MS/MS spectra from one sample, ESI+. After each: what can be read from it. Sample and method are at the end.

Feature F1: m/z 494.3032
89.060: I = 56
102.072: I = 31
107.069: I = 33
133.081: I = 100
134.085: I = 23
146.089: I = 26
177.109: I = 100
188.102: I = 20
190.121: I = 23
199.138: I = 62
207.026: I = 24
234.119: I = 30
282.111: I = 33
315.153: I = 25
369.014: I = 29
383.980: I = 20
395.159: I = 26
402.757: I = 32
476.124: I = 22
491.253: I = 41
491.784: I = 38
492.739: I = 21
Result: Fragments with one fitting formula: 107.069 C4H11O3+, 89.060 C4H9O2+. Possible markers: 89.060 (polyethylene glycol unit). Retention 2.9 min.

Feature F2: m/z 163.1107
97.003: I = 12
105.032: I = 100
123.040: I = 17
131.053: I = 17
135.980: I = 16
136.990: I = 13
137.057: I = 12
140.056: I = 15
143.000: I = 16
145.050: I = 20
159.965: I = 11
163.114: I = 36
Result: Formula candidates: C11H15O+ 0.09. Retention 3.3 min.

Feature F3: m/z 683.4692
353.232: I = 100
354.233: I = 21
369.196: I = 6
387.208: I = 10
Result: Tentative composition C36H68NaO10+. (p = 0.52). Retention 3.4 min.

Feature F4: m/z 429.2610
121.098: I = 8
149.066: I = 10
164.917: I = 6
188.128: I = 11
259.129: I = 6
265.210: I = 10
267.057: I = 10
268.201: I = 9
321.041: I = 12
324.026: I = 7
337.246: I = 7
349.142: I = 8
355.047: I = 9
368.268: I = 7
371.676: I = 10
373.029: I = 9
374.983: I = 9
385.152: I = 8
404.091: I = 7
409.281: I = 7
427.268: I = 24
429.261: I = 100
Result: The ion is C24H38NaO5+. Another ion of the same compound would help confirm this. Retention 3.5 min.

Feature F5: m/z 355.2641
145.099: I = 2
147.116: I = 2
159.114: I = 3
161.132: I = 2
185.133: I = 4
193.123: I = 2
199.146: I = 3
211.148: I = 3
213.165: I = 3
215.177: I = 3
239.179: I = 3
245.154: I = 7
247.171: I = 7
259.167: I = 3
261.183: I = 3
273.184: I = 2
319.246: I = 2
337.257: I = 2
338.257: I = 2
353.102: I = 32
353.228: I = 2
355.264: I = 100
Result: Likely formula C24H38O4 ([M+H-2H2O]+, ion C24H35O2+). Retention 3.7 min.

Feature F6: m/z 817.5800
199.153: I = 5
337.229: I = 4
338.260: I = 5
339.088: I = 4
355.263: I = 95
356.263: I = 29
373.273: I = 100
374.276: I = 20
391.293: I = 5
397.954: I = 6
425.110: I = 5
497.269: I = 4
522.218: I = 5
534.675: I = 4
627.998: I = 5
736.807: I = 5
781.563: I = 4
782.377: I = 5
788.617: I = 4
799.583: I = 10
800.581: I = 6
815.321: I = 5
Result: Tentative composition C48H81O10+. (p = 0.88). Retention 3.7 min.
Assigned peaks: 339.088 C19H15O6+; 355.263 C24H35O2+; 373.273 C24H37O3+; 497.269 C26H41O9+; 781.563 C48H77O8+ (2 H2O lost)

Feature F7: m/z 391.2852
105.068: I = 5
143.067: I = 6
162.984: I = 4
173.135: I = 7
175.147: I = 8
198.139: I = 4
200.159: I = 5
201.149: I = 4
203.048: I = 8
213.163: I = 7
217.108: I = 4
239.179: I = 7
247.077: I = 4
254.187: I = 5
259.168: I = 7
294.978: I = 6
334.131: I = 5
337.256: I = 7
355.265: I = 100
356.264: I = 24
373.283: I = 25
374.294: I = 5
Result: Likely formula C24H38O4 ([M+H]+, ion C24H39O4+). Retention 3.7 min.

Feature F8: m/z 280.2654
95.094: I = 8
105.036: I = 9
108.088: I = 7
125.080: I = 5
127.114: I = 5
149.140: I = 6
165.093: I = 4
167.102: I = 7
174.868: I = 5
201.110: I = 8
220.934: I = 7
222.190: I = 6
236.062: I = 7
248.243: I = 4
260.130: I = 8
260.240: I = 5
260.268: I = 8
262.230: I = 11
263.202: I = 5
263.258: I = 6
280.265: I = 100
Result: Tentative composition C18H34NO+. This scan alone may not settle the call. Retention 3.8 min.

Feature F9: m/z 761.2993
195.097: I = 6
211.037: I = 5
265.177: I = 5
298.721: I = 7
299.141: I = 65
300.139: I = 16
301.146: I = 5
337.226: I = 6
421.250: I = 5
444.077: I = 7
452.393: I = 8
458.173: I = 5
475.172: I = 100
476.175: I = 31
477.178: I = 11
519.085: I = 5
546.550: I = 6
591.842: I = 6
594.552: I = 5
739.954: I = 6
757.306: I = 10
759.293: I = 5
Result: [M+H]+ of C39H44N4O12; a weak lead is C=CC1=C(C)C(=Cc2[nH]c(Cc3[nH]c(C=C4NC(=O)C(C)=C4C=C)c(C)c3CCC(=O)O)c(CCC(=O)OC3C(O)OC(C(=O)O)C(O)C3O)c2C)NC1=O or something close to it. Likely class: Tetrapyrroles and derivatives. This scan alone may not settle the call. (p = 0.51). Retention 3.9 min.
Assigned peaks: 195.097 C6H15N2O5+; 519.085 C27H19O11+
Chance of each structure for C39H44N4O12 [M+H]+: Bilirubin glucuronide, C=CC1=C(C)C(=Cc2[nH]c(Cc3[nH]c(C=C4NC(=O)C(C)=C4C=C)c(C)c3CCC(=O)O)c(CCC(=O)OC3OC(C(=O)O)C(O)C(O)C3O)c2C)NC1=O 16%; mono(glucosyluronic acid)bilirubin, C=CC1=C(C)C(=Cc2[nH]c(Cc3[nH]c(C=C4NC(=O)C(C)=C4C=C)c(C)c3CCC(=O)OC3OC(C(=O)O)C(O)C(O)C3O)c(CCC(=O)O)c2C)NC1=O 9%; C=CC1=C(C)C(=Cc2[nH]c(Cc3[nH]c(C=C4NC(=O)C(C)=C4C=C)c(C)c3CCC(=O)O)c(CCC(=O)OC3C(O)OC(C(=O)O)C(O)C3O)c2C)NC1=O 9%; C=CC1=C(C)C(=Cc2[nH]c(Cc3[nH]c(C=C4NC(=O)C(C)=C4C=C)c(C)c3CCC(=O)OC3C(O)C(O)OC(C(=O)O)C3O)c(CCC(=O)O)c2C)NC1=O 3%; other 63%

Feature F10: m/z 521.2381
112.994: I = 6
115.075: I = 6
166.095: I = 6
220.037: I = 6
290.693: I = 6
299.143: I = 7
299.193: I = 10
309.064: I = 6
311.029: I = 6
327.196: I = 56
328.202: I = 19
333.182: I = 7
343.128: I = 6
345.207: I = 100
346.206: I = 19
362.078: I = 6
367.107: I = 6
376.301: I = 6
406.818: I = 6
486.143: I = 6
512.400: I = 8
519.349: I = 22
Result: Likely formula C27H36O10 ([M+H]+, ion C27H37O10+). This scan alone may not settle the call. (p = 0.75). Retention 4.0 min.
Assigned peaks: 115.075 C6H11O2+; 327.196 C21H27O3+; 345.207 C21H29O4+
Chance of each structure for C27H36O10 [M+H]+: CCCCCc1cc(O)c2c(c1)OC(C)(C)C1CCC(C(=O)OC3OC(C(=O)O)C(O)C(O)C3O)=CC21 28%; other 72%

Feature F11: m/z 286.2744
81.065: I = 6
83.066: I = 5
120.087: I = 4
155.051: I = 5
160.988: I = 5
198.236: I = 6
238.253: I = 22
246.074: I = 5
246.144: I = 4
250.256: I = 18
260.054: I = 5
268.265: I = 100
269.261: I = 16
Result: The ion is C17H36NO2+. This scan alone may not settle the call. Retention 4.1 min.

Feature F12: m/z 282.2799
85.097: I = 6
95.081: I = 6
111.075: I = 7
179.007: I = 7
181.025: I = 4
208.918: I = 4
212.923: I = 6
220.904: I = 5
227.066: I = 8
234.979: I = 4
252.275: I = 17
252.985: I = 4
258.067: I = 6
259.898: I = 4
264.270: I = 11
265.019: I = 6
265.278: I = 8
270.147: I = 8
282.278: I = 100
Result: The ion is C18H36NO+. This scan alone may not settle the call. Retention 4.3 min.

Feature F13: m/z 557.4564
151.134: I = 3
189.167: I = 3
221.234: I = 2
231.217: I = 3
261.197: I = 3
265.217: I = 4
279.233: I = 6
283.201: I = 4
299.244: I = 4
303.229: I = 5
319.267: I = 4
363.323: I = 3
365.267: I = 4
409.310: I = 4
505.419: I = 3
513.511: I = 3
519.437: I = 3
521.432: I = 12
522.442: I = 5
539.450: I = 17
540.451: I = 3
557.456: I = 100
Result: Tentative composition C36H61O4+. Retention 4.5 min.

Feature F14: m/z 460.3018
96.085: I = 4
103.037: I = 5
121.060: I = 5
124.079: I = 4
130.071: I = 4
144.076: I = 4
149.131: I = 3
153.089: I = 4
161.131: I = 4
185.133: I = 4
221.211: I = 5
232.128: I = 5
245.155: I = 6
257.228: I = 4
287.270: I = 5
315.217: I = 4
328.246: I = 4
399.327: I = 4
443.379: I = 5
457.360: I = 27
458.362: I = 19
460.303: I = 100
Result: Fragments with one fitting formula: 103.037 C4H7O3+. Retention 5.2 min.

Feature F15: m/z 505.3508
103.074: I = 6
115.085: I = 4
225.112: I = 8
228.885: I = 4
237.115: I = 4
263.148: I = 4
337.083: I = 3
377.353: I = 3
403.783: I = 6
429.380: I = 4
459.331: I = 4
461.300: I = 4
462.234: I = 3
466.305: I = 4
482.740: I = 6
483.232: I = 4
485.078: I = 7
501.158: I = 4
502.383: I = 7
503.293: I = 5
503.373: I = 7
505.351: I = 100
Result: Tentative composition C28H50NaO6+. Another ion of the same compound would help confirm this. Retention 5.3 min.

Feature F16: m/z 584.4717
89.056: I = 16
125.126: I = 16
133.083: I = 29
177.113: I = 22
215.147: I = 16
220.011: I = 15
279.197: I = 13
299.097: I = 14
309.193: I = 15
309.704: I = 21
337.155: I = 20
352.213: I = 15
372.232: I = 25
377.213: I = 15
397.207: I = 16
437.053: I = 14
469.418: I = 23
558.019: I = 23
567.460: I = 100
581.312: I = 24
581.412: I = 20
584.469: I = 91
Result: The ion is C30H66NO9+. This scan alone may not settle the call. Retention 5.3 min.

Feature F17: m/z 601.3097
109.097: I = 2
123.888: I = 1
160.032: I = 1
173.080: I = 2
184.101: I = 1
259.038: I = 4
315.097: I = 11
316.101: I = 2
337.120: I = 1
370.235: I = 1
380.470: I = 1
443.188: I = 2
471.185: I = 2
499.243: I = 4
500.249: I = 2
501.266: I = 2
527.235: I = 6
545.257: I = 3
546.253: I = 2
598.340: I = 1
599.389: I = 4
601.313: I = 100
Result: Likely formula C28H51O10P ([M+Na]+, ion C28H51NaO10P+). This scan alone may not settle the call. (p = 0.78). Retention 5.3 min.
Assigned peaks: 527.235 C24H41NaO9P+ (C4H10O lost); 601.313 C28H51NaO10P+ (precursor)

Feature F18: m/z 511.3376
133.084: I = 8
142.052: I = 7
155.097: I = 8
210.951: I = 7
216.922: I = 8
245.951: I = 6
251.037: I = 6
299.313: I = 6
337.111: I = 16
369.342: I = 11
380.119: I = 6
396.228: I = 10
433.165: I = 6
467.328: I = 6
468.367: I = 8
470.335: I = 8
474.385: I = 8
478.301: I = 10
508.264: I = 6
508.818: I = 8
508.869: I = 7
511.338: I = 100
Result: Tentative composition C30H48NaO5+. Another ion of the same compound would help confirm this. Retention 5.4 min.

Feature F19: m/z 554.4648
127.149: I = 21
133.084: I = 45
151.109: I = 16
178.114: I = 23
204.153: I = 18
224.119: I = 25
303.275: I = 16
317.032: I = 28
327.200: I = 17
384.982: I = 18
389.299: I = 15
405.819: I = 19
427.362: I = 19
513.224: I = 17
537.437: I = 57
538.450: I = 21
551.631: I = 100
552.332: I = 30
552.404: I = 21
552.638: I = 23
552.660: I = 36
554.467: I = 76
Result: The ion is C29H64NO8+. This scan alone may not settle the call. Much of the strong signal is not assigned to this ion. Retention 5.5 min.

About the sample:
Organism or sample type: Homo sapiens
Mass spectrometer: maXis
Clinical group: healthy
Material: feces
Dataset: DrugMetabolism
